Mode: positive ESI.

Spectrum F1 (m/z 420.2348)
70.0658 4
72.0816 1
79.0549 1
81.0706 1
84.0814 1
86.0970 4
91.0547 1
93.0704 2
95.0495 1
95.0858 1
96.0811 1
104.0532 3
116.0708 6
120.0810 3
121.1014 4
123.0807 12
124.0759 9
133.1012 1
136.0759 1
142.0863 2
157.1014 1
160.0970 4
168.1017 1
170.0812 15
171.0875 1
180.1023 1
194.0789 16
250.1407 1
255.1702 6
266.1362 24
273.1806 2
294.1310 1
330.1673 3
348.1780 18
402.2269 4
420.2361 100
Low-mass fragments fit 170.0812 C8H12NO3+, 160.0970 C7H14NO3+, 142.0863 C7H12NO2+, 133.1012 C10H13+, 124.0759 C7H10NO+, 123.0807 C8H11O+, 121.1014 C9H13+, 120.0810 C8H10N+, 116.0708 C5H10NO2+, 95.0858 C7H11+, 95.0495 C6H7O+, 93.0704 C7H9+, 91.0547 C7H7+, 86.0970 C5H12N+, 84.0814 C5H10N+, 81.0706 C6H9+, 70.0658 C4H8N+. Commonly read as 86.0970 (leucine or isoleucine immonium), 70.0658 (proline immonium), though other structures fit. Formula candidates: C21H35NNaO6+, score 0.12; C19H38N3O3S2+, score 0.08. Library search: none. Retention 547 s.

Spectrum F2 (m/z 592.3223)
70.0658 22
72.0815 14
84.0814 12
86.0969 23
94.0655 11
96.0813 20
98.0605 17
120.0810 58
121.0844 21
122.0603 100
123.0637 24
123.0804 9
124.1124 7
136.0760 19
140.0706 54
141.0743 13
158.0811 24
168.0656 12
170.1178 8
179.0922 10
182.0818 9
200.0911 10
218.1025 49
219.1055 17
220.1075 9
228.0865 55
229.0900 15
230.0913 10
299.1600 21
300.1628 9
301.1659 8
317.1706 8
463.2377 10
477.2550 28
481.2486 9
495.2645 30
Low-mass fragments fit 170.1178 C9H16NO2+, 168.0656 C8H10NO3+, 158.0811 C7H12NO3+, 140.0706 C7H10NO2+, 136.0760 C8H10NO+, 124.1124 C8H14N+, 123.0804 C8H11O+, 122.0603 C7H8NO+, 120.0810 C8H10N+, 98.0605 C5H8NO+, 96.0813 C6H10N+, 94.0655 C6H8N+, 86.0969 C5H12N+, 84.0814 C5H10N+, 72.0815 C4H10N+, 70.0658 C4H8N+. Commonly read as 136.0760 (tyrosine immonium), 120.0810 (phenylalanine immonium), 86.0969 (leucine or isoleucine immonium), though other structures fit. No formula scored well. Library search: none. Retention 519 s.

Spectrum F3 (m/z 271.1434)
70.0658 2
72.0815 12 C4H10N+
81.0705 3 C6H9+
84.0450 4 C4H6NO+
84.0814 2
86.0970 8 C5H12N+
93.0704 2
95.0860 3 C7H11+
102.0554 2 C4H8NO2+
107.0858 2
109.1015 4 C8H13+
112.0760 2
112.1123 2
114.0552 2
118.0865 3 C5H12NO2+
126.0551 3 C6H8NO2+
127.1119 2 C8H15O+
137.0960 2
142.0497 2
146.0600 5 C9H8NO+
148.0390 2
148.0837 2
149.0428 3
149.0962 2
154.0499 3
154.0862 3 C8H12NO2+
167.1065 2
169.0758 2 C11H9N2+
182.0838 20 C12H10N2+•
183.0916 3 C12H11N2+
184.0426 4
188.0706 4 C11H10NO2+
191.0531 3
225.1387 55 C15H17N2+
253.0923 2
271.1441 100 precursor
Likely formula C16H18N2O2 ([M+H]+, ion C16H19N2O2+). Retention 523 s.

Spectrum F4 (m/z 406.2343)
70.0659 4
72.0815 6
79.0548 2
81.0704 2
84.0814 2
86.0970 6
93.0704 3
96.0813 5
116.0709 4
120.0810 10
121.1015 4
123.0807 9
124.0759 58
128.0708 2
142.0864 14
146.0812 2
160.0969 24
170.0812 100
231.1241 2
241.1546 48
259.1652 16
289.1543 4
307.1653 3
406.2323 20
Low-mass fragments fit 170.0812 C8H12NO3+, 160.0969 C7H14NO3+, 142.0864 C7H12NO2+, 124.0759 C7H10NO+, 123.0807 C8H11O+, 120.0810 C8H10N+, 96.0813 C6H10N+, 86.0970 C5H12N+, 72.0815 C4H10N+. Formula candidates: C21H32N3O5+, score 0.11. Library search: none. Retention 540 s.

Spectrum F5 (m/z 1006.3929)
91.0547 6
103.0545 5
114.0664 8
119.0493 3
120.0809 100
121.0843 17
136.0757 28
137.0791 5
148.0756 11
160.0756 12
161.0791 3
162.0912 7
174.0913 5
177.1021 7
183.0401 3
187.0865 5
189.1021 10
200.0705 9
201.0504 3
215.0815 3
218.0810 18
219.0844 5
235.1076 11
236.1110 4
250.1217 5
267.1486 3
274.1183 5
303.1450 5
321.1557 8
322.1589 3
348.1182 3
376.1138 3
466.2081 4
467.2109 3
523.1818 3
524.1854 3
Low-mass fragments fit 162.0912 C10H12NO+, 160.0756 C10H10NO+, 136.0757 C8H10NO+, 120.0809 C8H10N+, 114.0664 C4H8N3O+, 103.0545 C8H7+, 91.0547 C7H7+. Commonly read as 136.0757 (tyrosine immonium), 120.0809 (phenylalanine immonium), though other structures fit. No formula scored well. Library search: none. Retention 523 s.

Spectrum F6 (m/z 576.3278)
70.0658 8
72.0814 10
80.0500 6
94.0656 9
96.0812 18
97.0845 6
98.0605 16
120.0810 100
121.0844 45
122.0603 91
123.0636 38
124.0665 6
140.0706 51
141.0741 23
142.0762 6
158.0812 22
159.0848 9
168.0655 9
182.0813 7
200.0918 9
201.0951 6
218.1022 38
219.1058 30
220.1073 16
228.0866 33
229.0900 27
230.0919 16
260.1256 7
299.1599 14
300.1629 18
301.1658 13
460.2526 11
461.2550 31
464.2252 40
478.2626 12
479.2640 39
Low-mass fragments fit 168.0655 C8H10NO3+, 158.0812 C7H12NO3+, 140.0706 C7H10NO2+, 122.0603 C7H8NO+, 120.0810 C8H10N+, 98.0605 C5H8NO+, 96.0812 C6H10N+, 94.0656 C6H8N+, 80.0500 C5H6N+, 72.0814 C4H10N+, 70.0658 C4H8N+. Commonly read as 120.0810 (phenylalanine immonium), though other structures fit. No formula scored well. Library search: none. Retention 542 s.

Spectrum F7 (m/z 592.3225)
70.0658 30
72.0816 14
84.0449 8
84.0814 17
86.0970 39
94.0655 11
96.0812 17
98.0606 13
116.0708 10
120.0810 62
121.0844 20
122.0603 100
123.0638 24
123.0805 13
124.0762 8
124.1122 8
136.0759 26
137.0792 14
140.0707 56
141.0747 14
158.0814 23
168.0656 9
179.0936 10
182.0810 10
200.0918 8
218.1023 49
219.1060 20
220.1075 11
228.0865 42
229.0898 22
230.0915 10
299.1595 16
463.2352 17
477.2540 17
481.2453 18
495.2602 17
Low-mass fragments fit 168.0656 C8H10NO3+, 158.0814 C7H12NO3+, 140.0707 C7H10NO2+, 136.0759 C8H10NO+, 124.1122 C8H14N+, 124.0762 C7H10NO+, 123.0805 C8H11O+, 122.0603 C7H8NO+, 120.0810 C8H10N+, 116.0708 C5H10NO2+, 98.0606 C5H8NO+, 96.0812 C6H10N+, 94.0655 C6H8N+, 86.0970 C5H12N+, 84.0814 C5H10N+, 84.0449 C4H6NO+, 70.0658 C4H8N+. Commonly read as 136.0759 (tyrosine immonium), 120.0810 (phenylalanine immonium), 86.0970 (leucine or isoleucine immonium), though other structures fit. No formula scored well. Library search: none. Retention 519 s.

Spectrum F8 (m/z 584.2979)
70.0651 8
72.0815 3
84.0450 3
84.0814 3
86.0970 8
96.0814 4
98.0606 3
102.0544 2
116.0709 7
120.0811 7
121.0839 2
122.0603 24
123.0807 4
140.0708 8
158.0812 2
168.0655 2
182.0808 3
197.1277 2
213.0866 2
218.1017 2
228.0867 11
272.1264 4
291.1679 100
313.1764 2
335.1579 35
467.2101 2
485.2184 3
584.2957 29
Formula candidates: C29H47NO9P+, score 0.68. If right, neutral C29H46NO9P, [M+H]+. Assuming C29H47NO9P+: main product ions: 228.0867 C10H14NO5+, 140.0708 C7H10NO2+, 122.0603 C7H8NO+, 120.0811 C8H10N+, 116.0709 C5H10NO2+, 86.0970 C5H12N+, 70.0651 C4H8N+. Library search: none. Retention 531 s.

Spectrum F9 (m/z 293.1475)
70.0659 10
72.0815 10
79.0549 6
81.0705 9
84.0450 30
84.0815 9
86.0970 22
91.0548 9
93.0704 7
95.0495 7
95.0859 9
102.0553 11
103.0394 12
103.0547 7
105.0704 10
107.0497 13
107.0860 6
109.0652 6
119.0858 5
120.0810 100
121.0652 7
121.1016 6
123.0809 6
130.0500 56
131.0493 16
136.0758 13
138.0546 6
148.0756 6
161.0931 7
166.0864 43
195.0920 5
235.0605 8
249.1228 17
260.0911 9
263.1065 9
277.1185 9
Low-mass fragments fit 136.0758 C8H10NO+, 130.0500 C5H8NO3+, 123.0809 C8H11O+, 121.1016 C9H13+, 121.0652 C8H9O+, 120.0810 C8H10N+, 119.0858 C9H11+, 109.0652 C7H9O+, 107.0860 C8H11+, 107.0497 C7H7O+, 105.0704 C8H9+, 103.0394 C4H7O3+, 102.0553 C4H8NO2+, 95.0859 C7H11+, 95.0495 C6H7O+, 93.0704 C7H9+, 91.0548 C7H7+, 86.0970 C5H12N+, 84.0815 C5H10N+, 84.0450 C4H6NO+, 81.0705 C6H9+, 79.0549 C6H7+, 72.0815 C4H10N+. Commonly read as 120.0810 (phenylalanine immonium), 86.0970 (leucine or isoleucine immonium), 84.0450 (glutamate or glutamine fragment), though other structures fit. No formula scored well. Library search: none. Retention 535 s.

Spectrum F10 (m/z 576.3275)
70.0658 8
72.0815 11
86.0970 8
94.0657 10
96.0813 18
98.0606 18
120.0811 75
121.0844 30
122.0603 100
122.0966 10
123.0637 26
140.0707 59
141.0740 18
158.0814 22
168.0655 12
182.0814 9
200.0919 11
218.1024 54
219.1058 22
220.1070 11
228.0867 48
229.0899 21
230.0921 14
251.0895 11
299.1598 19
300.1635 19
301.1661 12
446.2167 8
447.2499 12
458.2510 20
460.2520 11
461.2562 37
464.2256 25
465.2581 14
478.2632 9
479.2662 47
Low-mass fragments fit 168.0655 C8H10NO3+, 158.0814 C7H12NO3+, 140.0707 C7H10NO2+, 122.0966 C8H12N+, 122.0603 C7H8NO+, 120.0811 C8H10N+, 98.0606 C5H8NO+, 96.0813 C6H10N+, 94.0657 C6H8N+, 86.0970 C5H12N+, 72.0815 C4H10N+, 70.0658 C4H8N+. Commonly read as 120.0811 (phenylalanine immonium), though other structures fit. No formula scored well. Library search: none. Retention 545 s.

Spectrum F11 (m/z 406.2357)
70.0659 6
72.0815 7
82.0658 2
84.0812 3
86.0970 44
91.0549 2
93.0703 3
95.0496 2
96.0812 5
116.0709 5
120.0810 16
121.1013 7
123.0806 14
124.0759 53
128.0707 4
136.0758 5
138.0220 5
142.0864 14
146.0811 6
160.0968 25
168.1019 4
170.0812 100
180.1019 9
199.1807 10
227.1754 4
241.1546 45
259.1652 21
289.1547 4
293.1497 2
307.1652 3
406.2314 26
Low-mass fragments fit 170.0812 C8H12NO3+, 160.0968 C7H14NO3+, 146.0811 C6H12NO3+, 142.0864 C7H12NO2+, 124.0759 C7H10NO+, 123.0806 C8H11O+, 121.1013 C9H13+, 120.0810 C8H10N+, 116.0709 C5H10NO2+, 96.0812 C6H10N+, 86.0970 C5H12N+, 72.0815 C4H10N+. Commonly read as 120.0810 (phenylalanine immonium), 86.0970 (leucine or isoleucine immonium), though other structures fit. No formula scored well. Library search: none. Retention 522 s.

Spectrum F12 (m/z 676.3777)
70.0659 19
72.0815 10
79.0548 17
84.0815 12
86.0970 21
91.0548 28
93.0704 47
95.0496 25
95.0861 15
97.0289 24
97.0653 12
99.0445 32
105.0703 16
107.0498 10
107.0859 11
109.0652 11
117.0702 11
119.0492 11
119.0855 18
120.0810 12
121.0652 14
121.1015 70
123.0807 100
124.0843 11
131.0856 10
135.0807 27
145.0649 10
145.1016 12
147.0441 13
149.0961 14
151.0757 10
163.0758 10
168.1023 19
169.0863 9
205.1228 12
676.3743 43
Low-mass fragments fit 168.1023 C9H14NO2+, 149.0961 C10H13O+, 145.1016 C11H13+, 135.0807 C9H11O+, 131.0856 C10H11+, 123.0807 C8H11O+, 121.1015 C9H13+, 121.0652 C8H9O+, 120.0810 C8H10N+, 119.0855 C9H11+, 117.0702 C9H9+, 109.0652 C7H9O+, 107.0859 C8H11+, 107.0498 C7H7O+, 105.0703 C8H9+, 99.0445 C5H7O2+, 97.0653 C6H9O+, 97.0289 C5H5O2+, 95.0861 C7H11+, 95.0496 C6H7O+, 93.0704 C7H9+, 91.0548 C7H7+, 86.0970 C5H12N+, 84.0815 C5H10N+, 79.0548 C6H7+. Commonly read as 91.0548 (benzyl or tropylium), 86.0970 (leucine or isoleucine immonium), though other structures fit. No formula scored well. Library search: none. Retention 540 s.

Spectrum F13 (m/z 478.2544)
70.0658 2
80.0500 5 C5H6N+
86.0969 8 C5H12N+
94.0656 6 C6H8N+
96.0448 2
96.0812 16 C6H10N+
98.0604 5 C5H8NO+
120.0810 5 C8H10N+
122.0602 100 C7H8NO+
123.0442 5 C7H7O2+
126.0551 2
140.0706 33 C7H10NO2+
158.0811 10 C7H12NO3+
168.0655 17 C8H10NO3+
182.0812 10 C9H12NO3+
186.0761 3
200.0917 4 C9H14NO4+
218.1022 27 C9H16NO5+
228.0865 88 C10H14NO5+
313.1755 51 C15H25N2O5+
331.1861 8 C15H27N2O6+
347.1601 10 C18H23N2O5+
365.1707 3
478.2555 10 precursor
Likely formula C24H35N3O7 ([M+H]+, ion C24H36N3O7+). Retention 528 s.

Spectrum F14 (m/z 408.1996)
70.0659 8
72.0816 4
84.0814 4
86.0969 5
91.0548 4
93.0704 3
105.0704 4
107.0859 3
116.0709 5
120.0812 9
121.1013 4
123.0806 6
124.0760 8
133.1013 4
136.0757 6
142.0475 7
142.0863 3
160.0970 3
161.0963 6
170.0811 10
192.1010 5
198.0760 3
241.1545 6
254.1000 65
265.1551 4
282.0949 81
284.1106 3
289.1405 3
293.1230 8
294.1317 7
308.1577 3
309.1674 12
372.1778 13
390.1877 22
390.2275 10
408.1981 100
Formula candidates: C19H31NNaO7+, score 0.86. If right, neutral C19H31NO7, [M+Na]+. Assuming C19H31NNaO7+: fragments: 309.1674 C15H26NaO5+, 294.1317 C13H21NNaO5+, 284.1106 C11H19NNaO6+, 282.0949 C11H17NNaO6+, 254.1000 C10H17NNaO5+, 170.0811 C8H12NO3+, 161.0963 C11H13O+, 142.0475 C4H9NNaO3+, 136.0757 C8H10NO+, 133.1013 C10H13+, 124.0760 C7H10NO+, 123.0806 C8H11O+, 121.1013 C9H13+, 120.0812 C8H10N+, 116.0709 C5H10NO2+, 105.0704 C8H9+, 91.0548 C7H7+, 86.0969 C5H12N+, 84.0814 C5H10N+, 72.0816 C4H10N+, 70.0659 C4H8N+. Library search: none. Retention 544 s.

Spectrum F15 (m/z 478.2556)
70.0658 17 C4H8N+
72.0814 13 C4H10N+
84.0449 8 C4H6NO+
84.0813 15 C5H10N+
86.0969 26 C5H12N+
91.0550 7 C7H7+
93.0703 9 C7H9+
94.0658 7 C6H8N+
96.0813 15 C6H10N+
98.0609 7 C5H8NO+
110.0718 5 C5H8N3+
116.0709 14 C5H10NO2+
120.0812 17 C8H10N+
121.1012 10 C9H13+
122.0603 97 C7H8NO+
122.1051 6
123.0806 26 C8H11O+
124.0846 6
136.0762 6 C8H10NO+
140.0707 35 C7H10NO2+
158.0815 12 C7H12NO3+
168.0655 18 C8H10NO3+
168.1024 7 C9H14NO2+
182.0815 9 C9H12NO3+
200.0925 5 C9H14NO4+
218.1025 25 C9H16NO5+
228.0866 100 C10H14NO5+
249.1226 7
250.0870 7 C16H12NO2+
251.1371 15
252.1401 9
313.1755 67 C15H25N2O5+
331.1867 11 C15H27N2O6+
347.1607 11 C18H23N2O5+
355.1252 15
478.2615 20
Likely formula C24H35N3O7 ([M+H]+, ion C24H36N3O7+). Retention 534 s.

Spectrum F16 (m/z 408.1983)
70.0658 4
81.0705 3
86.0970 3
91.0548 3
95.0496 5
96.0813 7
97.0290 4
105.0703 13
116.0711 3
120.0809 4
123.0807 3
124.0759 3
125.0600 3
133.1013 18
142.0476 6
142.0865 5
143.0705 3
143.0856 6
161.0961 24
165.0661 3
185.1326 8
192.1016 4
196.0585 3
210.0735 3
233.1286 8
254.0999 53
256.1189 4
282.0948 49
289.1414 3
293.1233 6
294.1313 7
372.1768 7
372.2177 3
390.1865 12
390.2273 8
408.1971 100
Losses from the precursor: 2 H2O to 372.1768. Low-mass fragments fit 143.0856 C11H11+, 143.0705 C7H11O3+, 142.0865 C7H12NO2+, 133.1013 C10H13+, 125.0600 C7H9O2+, 124.0759 C7H10NO+, 123.0807 C8H11O+, 120.0809 C8H10N+, 116.0711 C5H10NO2+, 105.0703 C8H9+, 97.0290 C5H5O2+, 96.0813 C6H10N+, 95.0496 C6H7O+, 91.0548 C7H7+, 86.0970 C5H12N+, 81.0705 C6H9+, 70.0658 C4H8N+. Formula candidates: C19H31NNaO7+, score 0.29. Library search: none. Retention 547 s.

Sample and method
Organism or sample type: Streptomyces cattleya
Mass spectrometer: Q Exactive
Medium: R5A
Extract: PBS
Genotype: wild type
Study: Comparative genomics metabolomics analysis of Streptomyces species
